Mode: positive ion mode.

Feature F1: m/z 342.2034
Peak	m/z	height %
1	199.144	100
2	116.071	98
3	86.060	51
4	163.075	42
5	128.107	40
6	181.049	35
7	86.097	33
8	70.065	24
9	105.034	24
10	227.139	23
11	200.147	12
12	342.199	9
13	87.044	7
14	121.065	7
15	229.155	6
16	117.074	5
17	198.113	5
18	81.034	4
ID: Tentative composition C16H28N3O5+. Another ion of the same compound would help confirm this. Eluted at 1.8 min.
Fragment ions: 70.065: C4H8N+; 81.034: C5H5O+; 86.060: C4H8NO+; 86.097: C5H12N+; 87.044: C4H7O2+; 105.034: C7H5O+; 116.071: C5H10NO2+; 121.065: C8H9O+; 128.107: C7H14NO+; 163.075: C10H11O2+; 181.049: C9H9O4+; 198.113: C10H16NO3+; 199.144: C10H19N2O2+; 227.139: C11H19N2O3+; 229.155: C11H21N2O3+; 342.199: precursor

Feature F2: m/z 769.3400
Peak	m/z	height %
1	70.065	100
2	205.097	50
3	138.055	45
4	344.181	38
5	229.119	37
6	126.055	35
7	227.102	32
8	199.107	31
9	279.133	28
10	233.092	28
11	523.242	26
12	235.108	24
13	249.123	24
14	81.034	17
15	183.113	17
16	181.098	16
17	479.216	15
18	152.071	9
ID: Small ions: 138.055 C7H8NO2+, 81.034 C5H5O+, 70.065 C4H8N+. Commonly read as 70.065 (proline immonium), though other structures fit. Eluted at 1.5 min.

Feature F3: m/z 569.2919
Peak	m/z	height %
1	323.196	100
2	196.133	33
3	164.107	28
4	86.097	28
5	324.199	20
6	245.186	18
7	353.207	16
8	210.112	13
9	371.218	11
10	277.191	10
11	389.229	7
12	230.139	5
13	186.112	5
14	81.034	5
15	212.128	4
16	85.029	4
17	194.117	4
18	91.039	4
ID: Precursor loses C12H20O10 to 245.186. Small ions: 86.097 C5H12N+. Commonly read as 86.097 (leucine or isoleucine immonium), though other structures fit. Eluted at 1.7 min.

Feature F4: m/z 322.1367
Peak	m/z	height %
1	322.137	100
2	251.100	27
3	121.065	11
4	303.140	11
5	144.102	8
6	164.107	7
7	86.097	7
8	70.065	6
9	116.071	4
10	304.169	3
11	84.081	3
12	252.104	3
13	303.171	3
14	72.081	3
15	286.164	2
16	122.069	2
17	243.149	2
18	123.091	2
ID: C13H21N3NaO5+; most likely C13H21N3O5 as [M+Na]+. No structure assigned. Class: Carboxylic acids and derivatives. Another ion of the same compound would help confirm this. Eluted at 1.6 min.
Fragment ions: 70.065: C4H8N+; 72.081: C4H10N+; 84.081: C5H10N+; 86.097: C5H12N+; 116.071: C5H10NO2+; 121.065: C8H9O+; 123.091: C7H11N2+; 144.102: C7H14NO2+; 164.107: C10H14NO+; 251.100: C10H16N2NaO4+; 322.137: precursor

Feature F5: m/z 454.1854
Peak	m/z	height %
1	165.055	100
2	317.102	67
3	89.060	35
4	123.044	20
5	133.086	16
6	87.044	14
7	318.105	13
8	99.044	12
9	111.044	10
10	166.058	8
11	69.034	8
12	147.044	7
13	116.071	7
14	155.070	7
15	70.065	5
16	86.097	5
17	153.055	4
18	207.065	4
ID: Tentative composition C25H28NO7+. Eluted at 1.9 min.
Fragment ions: 69.034: C4H5O+; 70.065: C4H8N+; 86.097: C5H12N+; 87.044: C4H7O2+; 99.044: C5H7O2+; 111.044: C6H7O2+; 116.071: C5H10NO2+; 123.044: C7H7O2+; 147.044: C9H7O2+; 153.055: C8H9O3+; 155.070: C8H11O3+; 165.055: C9H9O3+; 207.065: C11H11O4+; 317.102: C17H17O6+

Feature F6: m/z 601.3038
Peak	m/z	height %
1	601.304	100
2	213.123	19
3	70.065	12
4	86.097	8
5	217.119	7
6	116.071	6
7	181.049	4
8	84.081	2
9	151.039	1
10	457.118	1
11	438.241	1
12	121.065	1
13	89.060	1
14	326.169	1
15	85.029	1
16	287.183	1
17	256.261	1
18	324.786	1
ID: Small ions: 116.071 C5H10NO2+, 89.060 C4H9O2+, 86.097 C5H12N+, 85.029 C4H5O2+, 84.081 C5H10N+, 70.065 C4H8N+. Commonly read as 86.097 (leucine or isoleucine immonium), 70.065 (proline immonium), though other structures fit. Eluted at 1.8 min.

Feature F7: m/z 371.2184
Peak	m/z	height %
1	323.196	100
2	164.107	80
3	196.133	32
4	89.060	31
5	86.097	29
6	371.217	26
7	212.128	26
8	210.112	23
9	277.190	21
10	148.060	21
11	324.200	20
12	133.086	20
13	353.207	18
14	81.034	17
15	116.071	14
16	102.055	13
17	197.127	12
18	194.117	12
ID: Tentative composition C18H31N2O6+. Eluted at 1.7 min.
Fragment ions: 81.034: C5H5O+; 86.097: C5H12N+; 89.060: C4H9O2+; 102.055: C4H8NO2+; 116.071: C5H10NO2+; 133.086: C6H13O3+; 148.060: C5H10NO4+; 164.107: C10H14NO+; 194.117: C11H16NO2+; 196.133: C11H18NO2+; 197.127: C10H17N2O2+; 210.112: C11H16NO3+; 212.128: C11H18NO3+; 277.190: C16H25N2O2+; 323.196: C17H27N2O4+; 353.207: C18H29N2O5+; 371.217: precursor

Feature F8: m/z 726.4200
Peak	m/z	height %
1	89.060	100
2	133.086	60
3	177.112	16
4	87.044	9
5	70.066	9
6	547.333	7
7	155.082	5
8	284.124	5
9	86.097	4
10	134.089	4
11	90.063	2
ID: Small ions: 89.060 C4H9O2+, 87.044 C4H7O2+, 70.066 C4H8N+. Commonly read as 89.060 (polyethylene glycol unit), though other structures fit. Eluted at 2.0 min.

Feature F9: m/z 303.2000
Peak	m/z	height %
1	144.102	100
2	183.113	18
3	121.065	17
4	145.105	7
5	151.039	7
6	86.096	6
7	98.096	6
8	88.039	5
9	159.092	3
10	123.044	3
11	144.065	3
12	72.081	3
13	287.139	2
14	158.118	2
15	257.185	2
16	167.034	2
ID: Small ions: 98.096 C6H12N+, 88.039 C3H6NO2+, 86.096 C5H12N+. Eluted at 1.8 min.

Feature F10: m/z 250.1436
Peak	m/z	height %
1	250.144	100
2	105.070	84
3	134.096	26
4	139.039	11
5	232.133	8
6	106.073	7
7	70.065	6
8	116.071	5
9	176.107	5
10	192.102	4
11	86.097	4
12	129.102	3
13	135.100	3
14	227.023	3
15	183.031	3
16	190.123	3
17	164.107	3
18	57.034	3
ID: Tentative composition C14H20NO3+. Eluted at 1.5 min.
Fragment ions: 70.065: C4H8N+; 86.097: C5H12N+; 105.070: C8H9+; 116.071: C5H10NO2+; 134.096: C9H12N+; 139.039: C7H7O3+; 176.107: C11H14NO+; 192.102: C11H14NO2+; 232.133: C14H18NO2+; 250.144: precursor

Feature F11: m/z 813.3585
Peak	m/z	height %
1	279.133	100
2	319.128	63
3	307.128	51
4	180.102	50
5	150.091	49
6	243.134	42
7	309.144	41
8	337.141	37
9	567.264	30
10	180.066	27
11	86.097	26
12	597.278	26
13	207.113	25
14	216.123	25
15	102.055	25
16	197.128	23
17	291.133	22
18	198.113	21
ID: Small ions: 102.055 C4H8NO2+, 86.097 C5H12N+. Commonly read as 86.097 (leucine or isoleucine immonium), though other structures fit. Eluted at 1.7 min.

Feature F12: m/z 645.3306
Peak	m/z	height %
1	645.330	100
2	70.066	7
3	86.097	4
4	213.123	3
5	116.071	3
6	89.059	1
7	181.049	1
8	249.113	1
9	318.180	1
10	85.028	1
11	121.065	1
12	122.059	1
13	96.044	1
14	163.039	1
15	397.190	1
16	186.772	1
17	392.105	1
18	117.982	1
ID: Small ions: 116.071 C5H10NO2+, 89.059 C4H9O2+, 86.097 C5H12N+, 85.028 C4H5O2+, 70.066 C4H8N+. Commonly read as 89.059 (polyethylene glycol unit), 86.097 (leucine or isoleucine immonium), 70.066 (proline immonium), though other structures fit. Eluted at 1.8 min.

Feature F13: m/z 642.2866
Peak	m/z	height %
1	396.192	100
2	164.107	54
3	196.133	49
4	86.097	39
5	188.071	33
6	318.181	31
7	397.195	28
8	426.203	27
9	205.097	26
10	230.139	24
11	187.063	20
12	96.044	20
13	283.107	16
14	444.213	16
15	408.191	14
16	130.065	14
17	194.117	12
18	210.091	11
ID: Tentative composition C29H44N3O13+. Eluted at 1.9 min.
Fragment ions: 86.097: C5H12N+; 96.044: C5H6NO+; 130.065: C9H8N+; 164.107: C10H14NO+; 187.063: C11H9NO2+•; 188.071: C11H10NO2+; 194.117: C11H16NO2+; 196.133: C11H18NO2+; 205.097: C11H13N2O2+; 210.091: C14H12NO+; 230.139: C11H20NO4+; 283.107: C16H15N2O3+; 318.181: C17H24N3O3+; 396.192: C24H28O5+•; 408.191: C20H28N2O7+•; 426.203: C25H30O6+•; 444.213: C23H30N3O6+

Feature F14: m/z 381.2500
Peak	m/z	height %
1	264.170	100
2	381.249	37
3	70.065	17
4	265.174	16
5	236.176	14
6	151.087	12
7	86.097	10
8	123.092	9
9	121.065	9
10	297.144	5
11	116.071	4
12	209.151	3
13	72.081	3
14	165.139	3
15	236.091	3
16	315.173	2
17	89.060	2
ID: Small ions: 123.092 C7H11N2+, 86.097 C5H12N+, 70.065 C4H8N+. Commonly read as 70.065 (proline immonium), though other structures fit. Tentative formulas, best first: C19H33N4O4+ 0.17. Eluted at 2.0 min.

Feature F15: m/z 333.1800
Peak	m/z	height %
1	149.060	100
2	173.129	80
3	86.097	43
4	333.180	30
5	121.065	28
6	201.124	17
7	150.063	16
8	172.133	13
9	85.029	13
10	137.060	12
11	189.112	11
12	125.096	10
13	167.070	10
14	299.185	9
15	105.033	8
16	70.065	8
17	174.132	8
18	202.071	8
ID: C18H25N2O4+; most likely C18H24N2O4 as [M+H]+. No structure assigned. A better scan would help confirm this. Eluted at 1.9 min.
Fragment ions: 70.065: C4H8N+; 85.029: C4H5O2+; 86.097: C5H12N+; 105.033: C7H5O+; 121.065: C8H9O+; 125.096: C8H13O+; 137.060: C8H9O2+; 149.060: C9H9O2+; 167.070: C9H11O3+; 172.133: C9H18NO2+; 173.129: C8H17N2O2+; 189.112: C9H17O4+; 201.124: C9H17N2O3+; 333.180: precursor

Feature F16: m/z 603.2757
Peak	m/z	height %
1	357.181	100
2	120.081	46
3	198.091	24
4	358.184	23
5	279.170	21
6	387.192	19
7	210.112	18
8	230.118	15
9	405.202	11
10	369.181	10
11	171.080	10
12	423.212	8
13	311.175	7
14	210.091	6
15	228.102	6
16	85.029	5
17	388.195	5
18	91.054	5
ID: Precursor loses C12H20O10 to 279.170. Small ions: 120.081 C8H10N+, 91.054 C7H7+, 85.029 C4H5O2+. Commonly read as 120.081 (phenylalanine immonium), though other structures fit. Eluted at 2.0 min.

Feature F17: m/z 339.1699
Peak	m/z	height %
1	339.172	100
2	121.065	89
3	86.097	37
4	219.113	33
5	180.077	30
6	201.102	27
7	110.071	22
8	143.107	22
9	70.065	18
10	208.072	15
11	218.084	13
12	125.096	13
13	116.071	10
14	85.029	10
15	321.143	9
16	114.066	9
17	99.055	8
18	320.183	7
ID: C20H23N2O3+; most likely C20H22N2O3 as [M+H]+. No structure assigned. Eluted at 1.8 min.
Fragment ions: 70.065: C4H8N+; 85.029: C4H5O2+; 86.097: C5H12N+; 99.055: C4H7N2O+; 116.071: C5H10NO2+; 121.065: C8H9O+; 125.096: C8H13O+; 143.107: C8H15O2+; 201.102: C12H13N2O+; 218.084: C15H10N2+•; 219.113: C12H15N2O2+; 339.172: precursor

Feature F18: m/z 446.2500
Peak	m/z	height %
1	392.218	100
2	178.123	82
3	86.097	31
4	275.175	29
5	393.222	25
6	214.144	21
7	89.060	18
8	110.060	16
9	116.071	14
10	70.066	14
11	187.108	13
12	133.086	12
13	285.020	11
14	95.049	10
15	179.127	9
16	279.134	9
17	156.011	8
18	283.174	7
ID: Precursor loses 3 H2O to 392.218. Small ions: 116.071 C5H10NO2+, 89.060 C4H9O2+, 86.097 C5H12N+, 70.066 C4H8N+. Commonly read as 89.060 (polyethylene glycol unit), 86.097 (leucine or isoleucine immonium), though other structures fit. Eluted at 1.7 min.

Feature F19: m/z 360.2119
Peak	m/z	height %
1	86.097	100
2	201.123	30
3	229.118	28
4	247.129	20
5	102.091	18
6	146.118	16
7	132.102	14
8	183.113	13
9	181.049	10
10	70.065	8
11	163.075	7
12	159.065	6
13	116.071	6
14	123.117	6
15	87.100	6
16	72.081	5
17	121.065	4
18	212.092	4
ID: [M+H]+ of C16H29N3O6; a weak lead is Leu-Asp-Ile, CCC(C)C(NC(=O)C(CC(=O)O)NC(=O)C(N)CC(C)C)C(=O)O or something close to it. Eluted at 1.8 min.
Ranked candidates for C16H29N3O6 [M+H]+: Ile-Asp-Ile, CCC(C)C(N)C(=O)NC(CC(=O)O)C(=O)NC(C(=O)O)C(C)CC: 0.13; Leu-Asp-Ile, CCC(C)C(NC(=O)C(CC(=O)O)NC(=O)C(N)CC(C)C)C(=O)O: 0.08; Ile-Asp-Leu, CCC(C)C(N)C(=O)NC(CC(=O)O)C(=O)NC(CC(C)C)C(=O)O: 0.06; Leu-Asp-Leu, CC(C)CC(N)C(=O)NC(CC(=O)O)C(=O)NC(CC(C)C)C(=O)O: 0.06; other: 0.67
Fragment ions: 70.065: C4H8N+; 72.081: C4H10N+; 86.097: C5H12N+; 102.091: C5H12NO+; 116.071: C5H10NO2+; 121.065: C8H9O+; 123.117: C9H15+; 132.102: C6H14NO2+; 146.118: C7H16NO2+; 159.065: C7H11O4+; 163.075: C10H11O2+; 181.049: C9H9O4+; 183.113: C9H15N2O2+; 201.123: C9H17N2O3+; 212.092: C10H14NO4+; 229.118: C10H17N2O4+; 247.129: C10H19N2O5+

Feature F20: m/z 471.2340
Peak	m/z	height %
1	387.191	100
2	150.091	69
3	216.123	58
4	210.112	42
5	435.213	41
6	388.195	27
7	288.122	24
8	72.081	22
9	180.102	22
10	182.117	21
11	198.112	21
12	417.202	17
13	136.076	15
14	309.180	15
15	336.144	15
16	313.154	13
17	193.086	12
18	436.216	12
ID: Precursor loses 2 H2O to 435.213, 3 H2O to 417.202, C6H10O5 to 309.180. Tentative formulas, best first: C22H35N2O9+ 0.66. Top candidate: [M+H]+ of C22H34N2O9. Assuming C22H35N2O9+: fragments: 435.213 C22H31N2O7+, 417.202 C22H29N2O6+, 387.191 C21H27N2O5+, 336.144 C17H22NO6+, 309.180 C16H25N2O4+, 216.123 C10H18NO4+, 210.112 C11H16NO3+, 198.112 C10H16NO3+, 193.086 C11H13O3+, 182.117 C10H16NO2+, 180.102 C10H14NO2+, 150.091 C9H12NO+, 136.076 C8H10NO+, 72.081 C4H10N+. Eluted at 2.0 min.

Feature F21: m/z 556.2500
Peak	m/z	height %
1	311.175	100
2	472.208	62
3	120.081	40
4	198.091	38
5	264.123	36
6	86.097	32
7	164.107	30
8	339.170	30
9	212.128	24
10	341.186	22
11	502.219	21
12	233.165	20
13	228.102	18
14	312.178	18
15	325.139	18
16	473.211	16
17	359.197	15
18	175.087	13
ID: Precursor loses 3 H2O to 502.219. Small ions: 120.081 C8H10N+, 86.097 C5H12N+. Commonly read as 120.081 (phenylalanine immonium), 86.097 (leucine or isoleucine immonium), though other structures fit. Eluted at 1.7 min.

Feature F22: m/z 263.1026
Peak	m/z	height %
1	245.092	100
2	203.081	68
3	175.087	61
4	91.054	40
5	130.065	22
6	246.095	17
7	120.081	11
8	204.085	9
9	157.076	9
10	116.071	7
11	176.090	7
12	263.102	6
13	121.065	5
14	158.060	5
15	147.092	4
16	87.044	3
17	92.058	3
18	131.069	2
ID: [M+H]+ of C13H14N2O4; a weak lead is O=C(O)CC1NC(=O)C(Cc2ccccc2)NC1=O or something close to it. Class: Carboxylic acids and derivatives. Eluted at 1.6 min.
Ranked candidates for C13H14N2O4 [M+H]+: O=C(O)CC1NC(=O)C(Cc2ccccc2)NC1=O: 0.65; other: 0.35
Fragment ions: 91.054: C7H7+; 116.071: C5H10NO2+; 120.081: C8H10N+; 121.065: C8H9O+; 130.065: C9H8N+; 147.092: C9H11N2+; 157.076: C10H9N2+; 158.060: C10H8NO+; 175.087: C10H11N2O+; 203.081: C11H11N2O2+; 245.092: C13H13N2O3+; 263.102: precursor

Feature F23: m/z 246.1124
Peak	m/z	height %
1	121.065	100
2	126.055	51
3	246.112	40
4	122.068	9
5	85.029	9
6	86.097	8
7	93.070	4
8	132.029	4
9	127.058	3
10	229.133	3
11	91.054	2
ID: Tentative composition C14H16NO3+. Eluted at 1.6 min.
Fragment ions: 85.029: C4H5O2+; 93.070: C7H9+; 121.065: C8H9O+; 126.055: C6H8NO2+; 246.112: precursor

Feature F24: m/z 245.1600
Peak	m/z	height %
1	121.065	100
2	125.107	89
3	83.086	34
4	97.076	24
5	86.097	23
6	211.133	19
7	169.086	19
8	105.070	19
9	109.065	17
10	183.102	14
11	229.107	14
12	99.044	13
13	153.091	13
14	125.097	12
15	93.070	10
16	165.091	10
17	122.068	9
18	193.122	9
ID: Tentative formulas, best first: C10H21N4O3+ 0.52. Top candidate: [M+H]+ of C10H20N4O3. Assuming C10H21N4O3+: peaks explained: 125.107 C7H13N2+, 125.097 C8H13O+, 121.065 C8H9O+, 109.065 C7H9O+, 105.070 C8H9+, 99.044 C5H7O2+, 97.076 C5H9N2+, 93.070 C7H9+, 86.097 C5H12N+, 83.086 C6H11+. Eluted at 1.9 min.

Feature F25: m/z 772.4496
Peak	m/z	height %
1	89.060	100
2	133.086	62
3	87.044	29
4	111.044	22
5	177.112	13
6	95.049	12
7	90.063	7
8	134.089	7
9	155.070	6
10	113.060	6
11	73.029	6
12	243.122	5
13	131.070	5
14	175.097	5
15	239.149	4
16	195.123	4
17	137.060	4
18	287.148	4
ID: Small ions: 89.060 C4H9O2+, 87.044 C4H7O2+, 73.029 C3H5O2+. Commonly read as 89.060 (polyethylene glycol unit), though other structures fit. Eluted at 2.0 min.

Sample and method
Organism: Homo sapiens
MS platform: Q Exactive
Method: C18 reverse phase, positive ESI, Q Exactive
Material: feces
Time: day 9
Extract: ethanol-water (9:1)
